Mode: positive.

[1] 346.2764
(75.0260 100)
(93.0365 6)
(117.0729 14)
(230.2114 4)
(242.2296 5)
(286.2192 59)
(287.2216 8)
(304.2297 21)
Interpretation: Precursor loses C3H6 to 304.2297. Tentative formulas, best first: C19H40NO2S+ (76% of fragment height). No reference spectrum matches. tR 12.0 min.

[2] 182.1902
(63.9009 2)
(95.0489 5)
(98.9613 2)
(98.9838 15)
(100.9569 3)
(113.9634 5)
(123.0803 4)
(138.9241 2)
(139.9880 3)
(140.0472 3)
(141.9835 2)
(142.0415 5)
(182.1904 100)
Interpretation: Ion formula probably C12H24N+. tR 12.0 min.

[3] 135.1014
(73.0647 100) [C4H9O+ from *CCOCC]
(89.0596 20) [C4H9O2+]
Interpretation: Likely 2-(2-Ethoxyethoxy)ethanol, CCOCCOCCO (C6H14O3, [M+H]+). (p = 0.80). tR 12.0 min.
Ranked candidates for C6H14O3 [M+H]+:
  2-(2-Ethoxyethoxy)ethanol, CCOCCOCCO 0.80
  not listed 0.20

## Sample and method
Organisms in the study include: Bacteria, Fungi
Mass spectrometer: Q Exactive Plus
Preparation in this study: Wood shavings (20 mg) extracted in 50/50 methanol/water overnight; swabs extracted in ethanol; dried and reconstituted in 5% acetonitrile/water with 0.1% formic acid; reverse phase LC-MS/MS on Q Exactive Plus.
Method: reverse phase LC-MS/MS, Q Exactive Plus
Material: wood shavings extract
Extract: 50% methanol soak
Title: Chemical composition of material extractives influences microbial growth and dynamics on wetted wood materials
